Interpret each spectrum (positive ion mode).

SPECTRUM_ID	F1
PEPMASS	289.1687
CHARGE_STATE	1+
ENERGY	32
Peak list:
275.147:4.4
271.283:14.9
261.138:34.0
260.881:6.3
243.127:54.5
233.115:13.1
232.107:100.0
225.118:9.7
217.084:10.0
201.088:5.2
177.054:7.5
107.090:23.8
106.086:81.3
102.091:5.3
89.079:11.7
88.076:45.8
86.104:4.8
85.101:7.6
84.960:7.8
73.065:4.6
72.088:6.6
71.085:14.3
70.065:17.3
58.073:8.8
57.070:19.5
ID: Precursor loses C2H4 to 261.138, C2H6O to 243.127. By mass alone: 106.086 C4H12NO2+, 102.091 C5H12NO+, 88.076 C4H10NO+, 85.101 C6H13+, 71.085 C5H11+, 70.065 C4H8N+, 57.070 C4H9+. Possible markers: 70.065 (proline immonium). The spectrum may be mixed. Retention 14.6 min.

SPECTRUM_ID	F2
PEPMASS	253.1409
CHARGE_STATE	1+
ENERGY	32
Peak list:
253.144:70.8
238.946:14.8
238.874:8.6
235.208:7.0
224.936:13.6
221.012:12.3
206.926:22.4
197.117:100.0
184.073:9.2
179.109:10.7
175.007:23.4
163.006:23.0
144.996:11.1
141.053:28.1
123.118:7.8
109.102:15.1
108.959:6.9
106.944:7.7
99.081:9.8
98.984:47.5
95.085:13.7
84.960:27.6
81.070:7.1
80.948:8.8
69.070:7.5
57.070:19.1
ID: By mass alone: 109.102 C8H13+, 99.081 C6H11O+, 81.070 C6H9+, 69.070 C5H9+, 57.070 C4H9+. The spectrum may be mixed. Retention 14.7 min.

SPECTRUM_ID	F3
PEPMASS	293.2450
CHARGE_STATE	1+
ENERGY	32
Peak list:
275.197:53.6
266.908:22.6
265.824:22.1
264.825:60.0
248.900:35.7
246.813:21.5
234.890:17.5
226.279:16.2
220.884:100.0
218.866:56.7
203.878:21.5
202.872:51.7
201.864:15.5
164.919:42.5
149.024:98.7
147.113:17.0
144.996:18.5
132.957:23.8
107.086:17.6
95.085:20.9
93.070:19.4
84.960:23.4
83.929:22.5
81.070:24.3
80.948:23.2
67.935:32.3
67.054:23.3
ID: Reads as inorganic or metal-containing ion. This scan alone may not settle the call. The spectrum may be mixed. Retention 14.6 min.

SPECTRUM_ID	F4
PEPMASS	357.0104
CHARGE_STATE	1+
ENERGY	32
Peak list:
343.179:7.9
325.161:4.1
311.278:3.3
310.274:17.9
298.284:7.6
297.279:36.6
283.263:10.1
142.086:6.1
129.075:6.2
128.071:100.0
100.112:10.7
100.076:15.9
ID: Reads as inorganic or metal-containing ion. This scan alone may not settle the call. The spectrum may be mixed. Retention 14.6 min.

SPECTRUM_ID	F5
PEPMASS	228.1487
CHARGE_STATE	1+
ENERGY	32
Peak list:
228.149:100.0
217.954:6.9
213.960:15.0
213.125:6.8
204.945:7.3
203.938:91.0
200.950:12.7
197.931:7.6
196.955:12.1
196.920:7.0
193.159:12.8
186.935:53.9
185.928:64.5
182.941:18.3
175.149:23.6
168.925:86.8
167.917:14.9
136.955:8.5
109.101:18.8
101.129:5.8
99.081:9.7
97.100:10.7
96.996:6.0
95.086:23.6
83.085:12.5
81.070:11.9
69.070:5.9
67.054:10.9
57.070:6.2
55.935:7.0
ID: By mass alone: 109.101 C8H13+, 95.086 C7H11+, 83.085 C6H11+, 81.070 C6H9+, 69.070 C5H9+, 67.054 C5H7+, 57.070 C4H9+. The spectrum may be mixed. Retention 14.6 min.

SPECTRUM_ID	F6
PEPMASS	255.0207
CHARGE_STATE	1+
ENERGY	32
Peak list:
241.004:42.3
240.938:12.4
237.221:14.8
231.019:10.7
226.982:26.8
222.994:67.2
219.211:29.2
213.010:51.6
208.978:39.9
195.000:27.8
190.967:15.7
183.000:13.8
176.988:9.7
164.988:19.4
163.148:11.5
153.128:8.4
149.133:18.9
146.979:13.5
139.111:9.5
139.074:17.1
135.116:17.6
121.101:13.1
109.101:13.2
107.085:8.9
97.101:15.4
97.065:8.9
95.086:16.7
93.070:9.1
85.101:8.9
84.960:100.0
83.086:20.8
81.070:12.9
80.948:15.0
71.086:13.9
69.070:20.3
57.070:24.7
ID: Precursor loses CH4O to 222.994, C2H2O to 213.010, C2H6O to 208.978. The spectrum may be mixed. Retention 14.7 min.

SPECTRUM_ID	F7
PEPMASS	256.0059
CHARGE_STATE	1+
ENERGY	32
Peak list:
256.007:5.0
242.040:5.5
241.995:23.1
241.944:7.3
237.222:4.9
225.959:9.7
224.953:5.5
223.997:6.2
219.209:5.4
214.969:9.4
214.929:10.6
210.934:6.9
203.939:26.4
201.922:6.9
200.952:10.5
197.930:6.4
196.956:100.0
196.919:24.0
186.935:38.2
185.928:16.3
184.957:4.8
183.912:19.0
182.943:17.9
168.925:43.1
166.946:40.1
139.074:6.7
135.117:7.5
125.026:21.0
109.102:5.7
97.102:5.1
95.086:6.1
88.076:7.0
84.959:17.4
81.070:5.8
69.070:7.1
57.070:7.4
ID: Reads as inorganic or metal-containing ion. Retention 14.7 min.

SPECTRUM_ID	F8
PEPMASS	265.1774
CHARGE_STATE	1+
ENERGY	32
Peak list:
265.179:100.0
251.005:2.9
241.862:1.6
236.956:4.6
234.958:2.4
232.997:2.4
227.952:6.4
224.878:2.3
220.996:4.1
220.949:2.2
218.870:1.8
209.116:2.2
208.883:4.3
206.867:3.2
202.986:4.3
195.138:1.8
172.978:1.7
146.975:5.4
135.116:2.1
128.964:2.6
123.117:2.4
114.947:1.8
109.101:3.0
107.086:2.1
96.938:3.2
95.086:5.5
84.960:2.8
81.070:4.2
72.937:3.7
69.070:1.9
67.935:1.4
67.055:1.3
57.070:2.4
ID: Precursor loses C4H8 to 209.116. By mass alone: 123.117 C9H15+, 109.101 C8H13+, 95.086 C7H11+, 81.070 C6H9+, 69.070 C5H9+, 57.070 C4H9+. The spectrum may be mixed. Retention 14.6 min.

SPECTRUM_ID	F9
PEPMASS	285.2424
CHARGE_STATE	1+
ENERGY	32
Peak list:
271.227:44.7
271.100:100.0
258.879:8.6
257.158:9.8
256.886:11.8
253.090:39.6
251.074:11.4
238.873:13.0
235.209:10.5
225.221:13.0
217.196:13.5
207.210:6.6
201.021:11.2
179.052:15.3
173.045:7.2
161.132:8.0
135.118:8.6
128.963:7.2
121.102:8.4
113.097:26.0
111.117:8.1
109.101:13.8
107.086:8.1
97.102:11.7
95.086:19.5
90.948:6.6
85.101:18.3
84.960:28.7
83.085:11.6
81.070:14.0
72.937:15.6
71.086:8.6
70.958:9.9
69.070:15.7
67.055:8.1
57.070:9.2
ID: Ion C17H33O3+, likely [M+H]+ of C17H32O3; structure open. Much of the strong signal is not assigned to this ion. Retention 14.6 min.

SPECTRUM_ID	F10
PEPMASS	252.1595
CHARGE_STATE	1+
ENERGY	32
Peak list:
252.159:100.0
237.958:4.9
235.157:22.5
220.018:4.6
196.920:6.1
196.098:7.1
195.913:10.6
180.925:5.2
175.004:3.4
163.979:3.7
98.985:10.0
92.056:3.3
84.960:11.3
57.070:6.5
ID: Tentatively 2,6-Di-tert-butyl-4-nitrophenol, CC(C)(C)c1cc([N+](=O)[O-])cc(C(C)(C)C)c1O (C14H21NO3, [M+H]+). Retention 14.6 min.

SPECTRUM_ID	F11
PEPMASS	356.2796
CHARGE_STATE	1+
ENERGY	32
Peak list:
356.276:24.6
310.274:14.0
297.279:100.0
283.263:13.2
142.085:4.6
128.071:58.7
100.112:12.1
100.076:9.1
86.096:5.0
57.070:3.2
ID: Tentatively 1-(3-dodecoxy-3-oxopropyl)pyrrolidine-2-carboxylic acid, CCCCCCCCCCCCOC(=O)CCN1CCCC1C(=O)O or a related isomer (C20H37NO4, [M+H]+). The spectrum may be mixed. Retention 14.6 min.
Ranked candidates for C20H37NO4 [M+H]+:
  1-(3-dodecoxy-3-oxopropyl)pyrrolidine-2-carboxylic acid, CCCCCCCCCCCCOC(=O)CCN1CCCC1C(=O)O, p=59%
  other, p=41%
Annotated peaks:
  86.096 = C5H12N+
  100.076 = C5H10NO+
  100.112 = C6H14N+
  128.071 = C6H10NO2+
  283.263 = C18H35O2+ loss of C2H3NO2
  297.279 = C19H37O2+ loss of CHNO2
  310.274 = C19H36NO2+ loss of CH2O2
  356.276 = C20H38NO4+ precursor

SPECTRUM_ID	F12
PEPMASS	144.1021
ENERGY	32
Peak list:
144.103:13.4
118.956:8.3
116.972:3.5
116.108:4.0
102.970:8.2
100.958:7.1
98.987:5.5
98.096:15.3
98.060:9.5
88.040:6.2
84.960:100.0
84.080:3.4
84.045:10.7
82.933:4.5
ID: The ion is C7H14NO2+. Much of the strong signal is not assigned to this ion. Retention 14.7 min.

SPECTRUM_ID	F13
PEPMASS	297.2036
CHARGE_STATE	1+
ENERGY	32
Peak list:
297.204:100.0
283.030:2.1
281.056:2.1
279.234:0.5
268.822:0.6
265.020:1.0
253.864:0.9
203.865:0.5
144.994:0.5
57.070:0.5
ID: Reads as siloxane background ion. This scan alone may not settle the call. Retention 14.6 min.

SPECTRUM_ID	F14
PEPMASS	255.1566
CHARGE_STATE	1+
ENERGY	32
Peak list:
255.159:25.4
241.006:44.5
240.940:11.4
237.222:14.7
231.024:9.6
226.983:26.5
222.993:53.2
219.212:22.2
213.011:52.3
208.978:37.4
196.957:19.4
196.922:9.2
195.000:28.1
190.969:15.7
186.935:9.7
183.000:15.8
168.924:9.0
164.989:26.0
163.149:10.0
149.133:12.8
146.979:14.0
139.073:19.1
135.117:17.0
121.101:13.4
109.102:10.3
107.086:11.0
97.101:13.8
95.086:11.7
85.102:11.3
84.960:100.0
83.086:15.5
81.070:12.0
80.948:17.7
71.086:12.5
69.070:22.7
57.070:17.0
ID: By mass alone: 97.101 C7H13+, 85.102 C6H13+, 83.086 C6H11+, 71.086 C5H11+, 69.070 C5H9+, 57.070 C4H9+. The spectrum may be mixed. Retention 14.7 min.

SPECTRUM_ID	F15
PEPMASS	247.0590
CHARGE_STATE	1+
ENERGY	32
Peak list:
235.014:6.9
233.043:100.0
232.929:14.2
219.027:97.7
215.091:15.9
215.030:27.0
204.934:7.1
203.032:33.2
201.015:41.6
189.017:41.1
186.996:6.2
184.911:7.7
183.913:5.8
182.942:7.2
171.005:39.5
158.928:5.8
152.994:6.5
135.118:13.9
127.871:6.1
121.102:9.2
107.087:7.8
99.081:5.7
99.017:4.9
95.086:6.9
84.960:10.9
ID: Precursor loses C2H4 to 219.027. By mass alone: 95.086 C7H11+. The spectrum may be mixed. Retention 14.7 min.

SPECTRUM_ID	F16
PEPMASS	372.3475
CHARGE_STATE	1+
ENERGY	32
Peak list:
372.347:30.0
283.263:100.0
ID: Likely 2-hexadecanoyloxyethyl-(2-hydroxyethyl)-dimethylazanium, CCCCCCCCCCCCCCCC(=O)OCC[N+](C)(C)CCO or a close isomer (C22H46NO3, [M]+). Retention 14.6 min.
Ranked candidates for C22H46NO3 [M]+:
  2-hexadecanoyloxyethyl-(2-hydroxyethyl)-dimethylazanium, CCCCCCCCCCCCCCCC(=O)OCC[N+](C)(C)CCO, p=72%
  other, p=28%
Annotated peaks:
  283.263 = C18H35O2+ loss of C4H11NO
  372.347 = C22H46NO3+ precursor

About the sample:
Source: Homo sapiens
Acquired on: Thermo Q Exactive HF-X Orbitrap
Run type: standard
Material: NIST SRM 1950 blood plasma
Sample: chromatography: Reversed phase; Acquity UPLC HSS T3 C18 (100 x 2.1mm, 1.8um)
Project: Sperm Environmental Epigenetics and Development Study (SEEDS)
